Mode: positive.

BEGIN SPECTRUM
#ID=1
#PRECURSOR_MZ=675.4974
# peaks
(121.102 m/z, 9) C9H13+
(123.117 m/z, 6) C9H15+
(135.117 m/z, 6) C10H15+
(137.131 m/z, 5)
(155.010 m/z, 10) C3H8O5P+
(183.042 m/z, 11) C5H12O5P+
(237.223 m/z, 7)
(239.240 m/z, 8)
(311.257 m/z, 6) C19H35O3+
(313.274 m/z, 12) C19H37O3+
(549.392 m/z, 5) C29H58O7P+
(549.488 m/z, 100) C35H65O4+
(550.434 m/z, 5)
(550.489 m/z, 45)
(551.484 m/z, 11)
(575.502 m/z, 37) C37H67O4+ loss of H5O4P
(576.510 m/z, 14) C37H68O4+•
(577.521 m/z, 6) C37H69O4+ loss of H3PO4
END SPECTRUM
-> Tentatively CCCCCCCCCC=CCCCCCCCC(=O)OC(COC(=O)CCCCCCCCCCCC)COP(=O)(O)OCC or a related isomer (C37H71O8P, [M+H]+). Class: Glycerophospholipids. (p = 0.53). Observed at 9.3 min.
Possible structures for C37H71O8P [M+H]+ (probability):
CCCCCCC=CCCCCCCCC(=O)OC(COC(=O)CCCCCCCCCCCCCCC)COP(=O)(O)OCC, p=0.30
CCCCCCCCCC=CCCCCCCCC(=O)OC(COC(=O)CCCCCCCCCCCC)COP(=O)(O)OCC, p=0.05
something else, p=0.65

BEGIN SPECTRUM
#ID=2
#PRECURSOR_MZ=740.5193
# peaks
(148.996 m/z, 7)
(306.280 m/z, 100) C20H36NO+
(307.283 m/z, 21)
(337.273 m/z, 46) C21H37O3+
(338.277 m/z, 12)
(595.471 m/z, 8)
(599.503 m/z, 13) C39H67O4+
(600.501 m/z, 6)
(617.453 m/z, 7) C34H66O7P+
END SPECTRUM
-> Tentatively LNAPE 18:2/N-18:2, CCCCCC=CCC=CCCCCCCCC(=O)NCCOP(=O)(O)OCC(O)COC(=O)CCCCCCCC=CCC=CCCCCC or a related isomer (C41H74NO8P, [M+H]+). Class: Glycerophospholipids. (p = 0.64). Observed at 9.1 min.
Possible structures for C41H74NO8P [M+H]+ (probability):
LNAPE 18:2/N-18:2, CCCCCC=CCC=CCCCCCCCC(=O)NCCOP(=O)(O)OCC(O)COC(=O)CCCCCCCC=CCC=CCCCCC, p=0.64
something else, p=0.36

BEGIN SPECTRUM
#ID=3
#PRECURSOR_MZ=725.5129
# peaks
(81.070 m/z, 4) C6H9+
(93.070 m/z, 4) C7H9+
(95.085 m/z, 4) C7H11+
(148.997 m/z, 24)
(183.040 m/z, 12) C5H12O5P+
(263.236 m/z, 15) C18H31O+
(337.273 m/z, 11) C21H37O3+
(575.494 m/z, 5)
(596.477 m/z, 12)
(597.487 m/z, 12)
(599.502 m/z, 100) C39H67O4+
(600.505 m/z, 41)
(601.510 m/z, 9)
(722.474 m/z, 7)
(723.493 m/z, 11)
(725.504 m/z, 5) C41H74O8P+ (precursor)
END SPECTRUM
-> Likely formula C41H73O8P ([M+H]+, ion C41H74O8P+). (p = 0.95). Observed at 9.2 min.
Possible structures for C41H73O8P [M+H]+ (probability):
CCCCCC=CCC=CCCCCCCCC(=O)OCC(COP(=O)(O)OCC)OC(=O)CCCCCCCC=CCC=CCCCCC, p=0.30
CCC=CCC=CCC=CCCCCCCCCCC(=O)OC(COC(=O)CCCCCCCC=CCCCCCC)COP(=O)(O)OCC, p=0.09
something else, p=0.61

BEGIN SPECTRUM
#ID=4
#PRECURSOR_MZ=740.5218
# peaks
(109.101 m/z, 5) C8H13+
(148.996 m/z, 10)
(163.147 m/z, 5) C12H19+
(306.279 m/z, 100) C20H36NO+
(307.283 m/z, 22)
(337.272 m/z, 56) C21H37O3+
(338.277 m/z, 13)
(595.478 m/z, 13)
(596.478 m/z, 4) C35H67NO4P+
(597.488 m/z, 6) C39H65O4+
(599.503 m/z, 29) C39H67O4+
(600.506 m/z, 15) C35H71NO4P+
(611.472 m/z, 4)
(617.453 m/z, 11) C34H66O7P+
END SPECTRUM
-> Tentatively LNAPE 18:2/N-18:2, CCCCCC=CCC=CCCCCCCCC(=O)NCCOP(=O)(O)OCC(O)COC(=O)CCCCCCCC=CCC=CCCCCC or a related isomer (C41H74NO8P, [M+H]+). Class: Glycerophospholipids. (p = 0.64). Observed at 8.9 min.
Possible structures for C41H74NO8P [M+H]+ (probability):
LNAPE 18:2/N-18:2, CCCCCC=CCC=CCCCCCCCC(=O)NCCOP(=O)(O)OCC(O)COC(=O)CCCCCCCC=CCC=CCCCCC, p=0.64
something else, p=0.36

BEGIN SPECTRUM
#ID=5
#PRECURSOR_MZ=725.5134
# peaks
(93.070 m/z, 4) C7H9+
(95.087 m/z, 6)
(107.085 m/z, 5) C8H11+
(109.102 m/z, 4) C8H13+
(123.115 m/z, 6)
(137.133 m/z, 7) C10H17+
(148.998 m/z, 20)
(149.133 m/z, 4) C11H17+
(151.144 m/z, 5)
(155.008 m/z, 4)
(161.131 m/z, 5)
(183.041 m/z, 13) C5H12O5P+
(184.074 m/z, 5)
(263.237 m/z, 16) C18H31O+
(337.276 m/z, 12)
(338.281 m/z, 4)
(596.473 m/z, 12)
(597.410 m/z, 5)
(597.486 m/z, 17)
(598.486 m/z, 8)
(599.504 m/z, 100) C39H67O4+
(600.508 m/z, 38)
(601.510 m/z, 9)
(722.481 m/z, 8)
(723.490 m/z, 11)
END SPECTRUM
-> Likely formula C41H73O8P ([M+H]+, ion C41H74O8P+). (p = 0.97). Observed at 9.2 min.
Possible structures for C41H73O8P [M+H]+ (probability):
CCCCCC=CCC=CCCCCCCCC(=O)OCC(COP(=O)(O)OCC)OC(=O)CCCCCCCC=CCC=CCCCCC, p=0.30
CCC=CCC=CCC=CCCCCCCCCCC(=O)OC(COC(=O)CCCCCCCC=CCCCCCC)COP(=O)(O)OCC, p=0.09
something else, p=0.61

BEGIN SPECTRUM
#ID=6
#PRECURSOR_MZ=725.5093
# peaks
(95.086 m/z, 6) C7H11+
(109.100 m/z, 5) C8H13+
(123.118 m/z, 8)
(133.100 m/z, 5) C10H13+
(135.117 m/z, 5) C10H15+
(137.133 m/z, 4)
(148.996 m/z, 35)
(163.149 m/z, 4)
(183.042 m/z, 14) C5H12O5P+
(263.233 m/z, 10)
(306.279 m/z, 6)
(337.274 m/z, 22) C21H37O3+
(575.497 m/z, 6)
(595.471 m/z, 6)
(596.475 m/z, 20)
(597.490 m/z, 15) C39H65O4+
(599.435 m/z, 5)
(599.503 m/z, 100) C39H67O4+
(600.509 m/z, 58) C39H68O4+•
(601.505 m/z, 9)
(722.491 m/z, 6)
(723.489 m/z, 12)
END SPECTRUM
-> Likely formula C41H73O8P ([M+H]+, ion C41H74O8P+). (p = 0.95). Observed at 9.1 min.
Possible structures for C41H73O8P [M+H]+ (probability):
CCCCCC=CCC=CCCCCCCCC(=O)OCC(COP(=O)(O)OCC)OC(=O)CCCCCCCC=CCC=CCCCCC, p=0.30
CCC=CCC=CCC=CCCCCCCCCCC(=O)OC(COC(=O)CCCCCCCC=CCCCCCC)COP(=O)(O)OCC, p=0.09
something else, p=0.61

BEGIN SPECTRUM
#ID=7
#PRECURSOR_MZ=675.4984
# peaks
(123.115 m/z, 6) C9H15+
(237.222 m/z, 7) C16H29O+
(239.237 m/z, 6) C16H31O+
(311.256 m/z, 6) C19H35O3+
(313.275 m/z, 14)
(547.459 m/z, 7)
(549.487 m/z, 100) C35H65O4+
(550.493 m/z, 42)
(551.475 m/z, 10) C31H68O5P+
(551.502 m/z, 12) C35H67O4+
(574.500 m/z, 5)
(575.503 m/z, 27) C37H67O4+ loss of H5O4P
(576.503 m/z, 13)
END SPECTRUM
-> Tentatively CCCCCCCCCC=CCCCCCCCC(=O)OC(COC(=O)CCCCCCCCCCCC)COP(=O)(O)OCC or a related isomer (C37H71O8P, [M+H]+). (p = 0.53). Observed at 9.3 min.
Possible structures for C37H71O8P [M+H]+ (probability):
CCCCCCC=CCCCCCCCC(=O)OC(COC(=O)CCCCCCCCCCCCCCC)COP(=O)(O)OCC, p=0.30
CCCCCCCCCC=CCCCCCCCC(=O)OC(COC(=O)CCCCCCCCCCCC)COP(=O)(O)OCC, p=0.05
something else, p=0.65

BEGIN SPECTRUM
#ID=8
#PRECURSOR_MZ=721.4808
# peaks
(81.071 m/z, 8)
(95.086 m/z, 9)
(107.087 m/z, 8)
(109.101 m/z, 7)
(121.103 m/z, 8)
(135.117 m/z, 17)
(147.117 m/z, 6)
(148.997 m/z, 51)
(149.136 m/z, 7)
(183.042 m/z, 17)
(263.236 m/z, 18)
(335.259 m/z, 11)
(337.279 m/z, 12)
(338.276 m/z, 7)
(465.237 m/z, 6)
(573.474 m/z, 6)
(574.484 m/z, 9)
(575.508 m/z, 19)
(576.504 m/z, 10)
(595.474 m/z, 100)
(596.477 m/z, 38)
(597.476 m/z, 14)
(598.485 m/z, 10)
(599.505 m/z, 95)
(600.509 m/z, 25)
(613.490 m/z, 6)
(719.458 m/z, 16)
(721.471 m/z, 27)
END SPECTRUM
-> Ion formula C39H71NaO8P+; adduct and structure open. Observed at 8.9 min.

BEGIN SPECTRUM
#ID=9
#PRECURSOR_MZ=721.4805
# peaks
(95.088 m/z, 7)
(120.966 m/z, 8)
(121.099 m/z, 9)
(135.117 m/z, 7) C10H15+
(148.997 m/z, 63) C2H7NaO4P+
(149.134 m/z, 8)
(183.040 m/z, 13)
(184.076 m/z, 7)
(263.237 m/z, 22) C18H31O+
(335.257 m/z, 8)
(337.274 m/z, 12) C21H37O3+
(549.482 m/z, 7)
(573.485 m/z, 17)
(574.486 m/z, 9)
(575.507 m/z, 12)
(577.520 m/z, 7) C37H69O4+
(595.471 m/z, 76)
(596.472 m/z, 27)
(597.413 m/z, 7)
(597.481 m/z, 20) C37H66NaO4+
(598.485 m/z, 9)
(599.391 m/z, 7)
(599.504 m/z, 100)
(600.506 m/z, 26)
(621.488 m/z, 17)
(622.493 m/z, 10)
(719.457 m/z, 38)
(721.478 m/z, 31) C39H71NaO8P+ (precursor)
END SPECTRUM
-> Ion formula C39H71NaO8P+; adduct and structure open. Class: Glycerophospholipids. (p = 0.93). Observed at 9.2 min.

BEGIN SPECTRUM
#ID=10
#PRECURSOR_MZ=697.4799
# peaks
(95.086 m/z, 11) C7H11+
(109.100 m/z, 7) C8H13+
(123.116 m/z, 6) C9H15+
(135.118 m/z, 10)
(148.997 m/z, 43)
(183.040 m/z, 9) C5H12O5P+
(239.241 m/z, 10)
(261.220 m/z, 11) C18H29O+
(263.233 m/z, 8)
(313.274 m/z, 13) C19H37O3+
(335.257 m/z, 6) C21H35O3+
(337.274 m/z, 11) C21H37O3+
(549.481 m/z, 11)
(550.487 m/z, 6)
(551.498 m/z, 8) C35H67O4+
(571.478 m/z, 13)
(572.479 m/z, 9)
(573.488 m/z, 100) C37H65O4+
(574.490 m/z, 28)
(575.502 m/z, 24) C37H67O4+
(576.497 m/z, 11)
(597.485 m/z, 17) C39H65O4+ loss of H5O4P
(598.499 m/z, 7)
(599.503 m/z, 42) C39H67O4+ loss of H3PO4
(600.507 m/z, 17)
(601.510 m/z, 7)
(695.464 m/z, 8)
(697.477 m/z, 32) C39H70O8P+ (precursor)
END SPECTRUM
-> Likely formula C39H69O8P ([M+H]+, ion C39H70O8P+). (p = 0.85). Observed at 9.2 min.

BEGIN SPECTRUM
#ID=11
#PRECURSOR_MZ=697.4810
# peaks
(95.085 m/z, 9) C7H11+
(109.099 m/z, 7)
(123.116 m/z, 8) C9H15+
(133.100 m/z, 5) C10H13+
(135.117 m/z, 6) C10H15+
(148.996 m/z, 23) C2H7NaO4P+
(155.009 m/z, 9)
(161.131 m/z, 4) C12H17+
(245.226 m/z, 6) C18H29+
(261.224 m/z, 4)
(263.234 m/z, 17) C16H32NaO+
(313.271 m/z, 8) C19H37O3+
(335.258 m/z, 7) C21H35O3+
(337.273 m/z, 19) C21H37O3+
(549.488 m/z, 6)
(571.470 m/z, 14) C35H64NaO4+
(572.468 m/z, 7)
(573.488 m/z, 55) C35H66NaO4+
(574.491 m/z, 16)
(575.501 m/z, 20) C35H68NaO4+
(576.506 m/z, 6)
(597.491 m/z, 10)
(598.489 m/z, 6)
(599.504 m/z, 100)
(600.508 m/z, 38)
(601.507 m/z, 10)
(695.461 m/z, 5)
(697.478 m/z, 12) C37H71NaO8P+ (precursor)
END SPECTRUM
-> Best ion formula, uncertain: C37H71NaO8P+. Another ion of the same compound would help confirm this. (p = 0.89). Observed at 9.3 min.

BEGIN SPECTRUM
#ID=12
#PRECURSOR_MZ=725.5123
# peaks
(81.070 m/z, 4) C6H9+
(109.101 m/z, 10) C8H13+
(123.115 m/z, 6)
(137.135 m/z, 5)
(148.996 m/z, 27)
(183.040 m/z, 11) C5H12O5P+
(245.229 m/z, 4)
(263.237 m/z, 18) C18H31O+
(337.273 m/z, 19) C21H37O3+
(575.501 m/z, 5) C37H67O4+
(596.478 m/z, 13)
(597.492 m/z, 15)
(598.487 m/z, 5)
(599.503 m/z, 100) C39H67O4+
(600.508 m/z, 47)
(601.511 m/z, 10)
(722.482 m/z, 7)
(723.488 m/z, 16)
END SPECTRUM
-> Likely formula C41H73O8P ([M+H]+, ion C41H74O8P+). (p = 0.96). Observed at 9.3 min.
Possible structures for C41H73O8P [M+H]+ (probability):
CCCCCC=CCC=CCCCCCCCC(=O)OCC(COP(=O)(O)OCC)OC(=O)CCCCCCCC=CCC=CCCCCC, p=0.30
CCC=CCC=CCC=CCCCCCCCCCC(=O)OC(COC(=O)CCCCCCCC=CCCCCCC)COP(=O)(O)OCC, p=0.09
something else, p=0.61

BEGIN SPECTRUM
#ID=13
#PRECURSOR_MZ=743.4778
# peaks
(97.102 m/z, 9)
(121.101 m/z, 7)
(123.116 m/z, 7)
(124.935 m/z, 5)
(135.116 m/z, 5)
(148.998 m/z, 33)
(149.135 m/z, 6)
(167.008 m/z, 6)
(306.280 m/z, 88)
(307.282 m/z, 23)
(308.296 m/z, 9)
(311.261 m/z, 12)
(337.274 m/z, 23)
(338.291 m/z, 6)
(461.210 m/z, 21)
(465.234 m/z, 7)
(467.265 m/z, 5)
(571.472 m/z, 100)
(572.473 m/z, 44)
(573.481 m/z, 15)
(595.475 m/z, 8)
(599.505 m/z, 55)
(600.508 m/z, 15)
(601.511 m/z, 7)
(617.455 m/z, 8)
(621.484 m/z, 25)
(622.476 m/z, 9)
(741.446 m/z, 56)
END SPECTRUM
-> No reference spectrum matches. Formula: undetermined. Fragments with one fitting formula: 135.116 C10H15+, 123.116 C9H15+, 121.101 C9H13+, 97.102 C7H13+. Observed at 9.4 min.

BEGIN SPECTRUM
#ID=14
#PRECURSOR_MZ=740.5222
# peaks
(148.997 m/z, 6)
(306.279 m/z, 100) C20H36NO+
(307.282 m/z, 22)
(337.275 m/z, 59) C21H37O3+
(338.279 m/z, 11)
(595.474 m/z, 10) C39H63O4+
(599.499 m/z, 16) C39H67O4+
(600.508 m/z, 7) C35H71NO4P+
(617.455 m/z, 8) C34H66O7P+
END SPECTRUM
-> Tentatively LNAPE 18:2/N-18:2, CCCCCC=CCC=CCCCCCCCC(=O)NCCOP(=O)(O)OCC(O)COC(=O)CCCCCCCC=CCC=CCCCCC or a related isomer (C41H74NO8P, [M+H]+). (p = 0.64). Observed at 9.0 min.
Possible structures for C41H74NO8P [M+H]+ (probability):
LNAPE 18:2/N-18:2, CCCCCC=CCC=CCCCCCCCC(=O)NCCOP(=O)(O)OCC(O)COC(=O)CCCCCCCC=CCC=CCCCCC, p=0.64
something else, p=0.36

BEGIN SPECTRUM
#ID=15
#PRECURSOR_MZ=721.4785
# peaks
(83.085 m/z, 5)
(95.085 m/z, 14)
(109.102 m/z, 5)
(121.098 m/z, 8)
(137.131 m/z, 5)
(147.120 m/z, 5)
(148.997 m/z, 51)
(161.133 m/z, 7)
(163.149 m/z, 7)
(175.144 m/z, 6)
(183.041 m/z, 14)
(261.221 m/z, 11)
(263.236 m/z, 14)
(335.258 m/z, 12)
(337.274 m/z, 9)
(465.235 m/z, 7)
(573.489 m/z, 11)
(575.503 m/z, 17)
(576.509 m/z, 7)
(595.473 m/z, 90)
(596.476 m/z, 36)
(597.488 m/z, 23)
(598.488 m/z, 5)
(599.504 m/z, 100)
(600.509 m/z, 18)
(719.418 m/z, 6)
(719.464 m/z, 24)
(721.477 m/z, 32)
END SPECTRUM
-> Best ion formula, uncertain: C39H71NaO8P+. Observed at 9.0 min.

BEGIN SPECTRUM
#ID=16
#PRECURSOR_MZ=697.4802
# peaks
(95.084 m/z, 11) C7H11+
(109.101 m/z, 8) C8H13+
(135.115 m/z, 13) C10H15+
(147.115 m/z, 7)
(148.997 m/z, 42)
(175.149 m/z, 7) C13H19+
(183.038 m/z, 6)
(239.235 m/z, 9) C16H31O+
(261.217 m/z, 9)
(263.236 m/z, 10) C18H31O+
(313.275 m/z, 8) C19H37O3+
(335.256 m/z, 7) C21H35O3+
(337.273 m/z, 11) C21H37O3+
(549.491 m/z, 11)
(550.493 m/z, 7)
(551.495 m/z, 13)
(571.473 m/z, 20) C37H63O4+
(572.477 m/z, 7)
(573.488 m/z, 100) C37H65O4+
(574.491 m/z, 26)
(575.499 m/z, 32) C37H67O4+
(576.509 m/z, 8)
(597.484 m/z, 25) C39H65O4+ loss of H5O4P
(598.494 m/z, 13) C39H66O4+•
(599.504 m/z, 66) C39H67O4+ loss of H3PO4
(600.506 m/z, 25)
(601.521 m/z, 6) C39H69O4+ loss of HO4P
(697.480 m/z, 33) C39H70O8P+ (precursor)
END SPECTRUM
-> Likely formula C39H69O8P ([M+H]+, ion C39H70O8P+). Class: Glycerophospholipids. (p = 0.84). Observed at 9.2 min.

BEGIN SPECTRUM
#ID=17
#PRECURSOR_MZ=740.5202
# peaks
(93.069 m/z, 5) C7H9+
(148.997 m/z, 17)
(263.238 m/z, 5) C18H31O+
(306.279 m/z, 100) C20H36NO+
(307.282 m/z, 23)
(337.272 m/z, 50) C21H37O3+
(338.278 m/z, 7)
(595.469 m/z, 17)
(596.482 m/z, 7) C35H67NO4P+
(599.500 m/z, 25) C39H67O4+
(600.505 m/z, 10)
(617.458 m/z, 10)
END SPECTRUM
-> Tentatively LNAPE 18:2/N-18:2, CCCCCC=CCC=CCCCCCCCC(=O)NCCOP(=O)(O)OCC(O)COC(=O)CCCCCCCC=CCC=CCCCCC or a related isomer (C41H74NO8P, [M+H]+). Class: Glycerophospholipids. (p = 0.64). Observed at 8.9 min.
Possible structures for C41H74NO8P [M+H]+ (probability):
LNAPE 18:2/N-18:2, CCCCCC=CCC=CCCCCCCCC(=O)NCCOP(=O)(O)OCC(O)COC(=O)CCCCCCCC=CCC=CCCCCC, p=0.64
something else, p=0.36

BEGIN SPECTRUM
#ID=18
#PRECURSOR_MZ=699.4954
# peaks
(95.084 m/z, 6)
(109.102 m/z, 6) C8H13+
(119.082 m/z, 5)
(135.113 m/z, 9)
(148.999 m/z, 41) C4H6O4P+
(149.129 m/z, 5)
(155.012 m/z, 5)
(183.040 m/z, 11) C5H12O5P+
(239.235 m/z, 12) C16H31O+
(243.212 m/z, 5)
(261.222 m/z, 7) C18H29O+
(263.237 m/z, 7) C18H31O+
(313.275 m/z, 13) C19H37O3+
(335.261 m/z, 5)
(337.275 m/z, 6) C21H37O3+
(549.481 m/z, 13)
(550.493 m/z, 7)
(571.473 m/z, 23) C37H63O4+
(572.472 m/z, 7)
(573.490 m/z, 100) C37H65O4+
(574.489 m/z, 32)
(575.503 m/z, 58) C37H67O4+
(576.505 m/z, 17)
(577.520 m/z, 5) C37H69O4+
(598.487 m/z, 10)
(599.502 m/z, 23) C39H67O4+ loss of H5O4P
(600.512 m/z, 12) C39H68O4+•
(697.474 m/z, 25)
END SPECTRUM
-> Tentatively CCC=CCC=CCC=CCCCCCCCC(=O)OC(COC(=O)CCCCCCCCCCCCCCC)COP(=O)(O)OCC or a related isomer (C39H71O8P, [M+H]+). This scan alone may not settle the call. (p = 0.58). Observed at 9.1 min.
Possible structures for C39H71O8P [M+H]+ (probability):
CCC=CCC=CCC=CCCCCCCCC(=O)OC(COC(=O)CCCCCCCCCCCCCCC)COP(=O)(O)OCC, p=0.58
something else, p=0.42

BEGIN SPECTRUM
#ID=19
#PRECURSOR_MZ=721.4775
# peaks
(93.071 m/z, 4)
(95.085 m/z, 6) C7H11+
(120.966 m/z, 7)
(121.101 m/z, 8) C9H13+
(133.100 m/z, 5) C10H13+
(137.129 m/z, 5)
(148.997 m/z, 57) C2H7NaO4P+
(167.008 m/z, 6) C2H9NaO5P+
(183.043 m/z, 14) C12H7O2+
(263.234 m/z, 14)
(337.277 m/z, 7)
(443.250 m/z, 5) C21H41NaO6P+
(465.237 m/z, 5) C23H39NaO6P+
(573.487 m/z, 10)
(574.487 m/z, 7)
(575.498 m/z, 13)
(576.509 m/z, 7)
(595.472 m/z, 55)
(596.478 m/z, 19)
(597.484 m/z, 20) C37H66NaO4+
(598.492 m/z, 5)
(599.502 m/z, 100) C37H68NaO4+
(600.511 m/z, 24)
(601.509 m/z, 5)
(621.483 m/z, 29)
(622.487 m/z, 11)
(719.464 m/z, 33)
(721.479 m/z, 33) C39H71NaO8P+ (precursor)
END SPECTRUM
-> Likely formula C39H71O8P ([M+Na]+, ion C39H71NaO8P+). (p = 0.85). Observed at 9.2 min.
Possible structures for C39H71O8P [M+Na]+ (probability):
CCC=CCC=CCC=CCCCCCCCC(=O)OC(COC(=O)CCCCCCCCCCCCCCC)COP(=O)(O)OCC, p=0.30
CCCCCC=CCCCCCCCC(=O)OCC(COP(=O)(O)OCC)OC(=O)CCCCCCCC=CCC=CCCCCCC, p=0.05
CCC=CCC=CCC=CCCCCCCCCCC(=O)OC(COC(=O)CCCCCCCCCCCCC)COP(=O)(O)OCC, p=0.04
something else, p=0.61

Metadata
Source given for the study: food metagenome
Instrument: maXis
Study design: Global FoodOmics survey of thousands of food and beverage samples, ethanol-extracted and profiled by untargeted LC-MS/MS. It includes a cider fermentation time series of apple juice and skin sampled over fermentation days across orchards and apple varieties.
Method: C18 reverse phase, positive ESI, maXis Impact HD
Material: food
Extract: ethanol-water
Study: GFOP - Food - Plate1-26;28
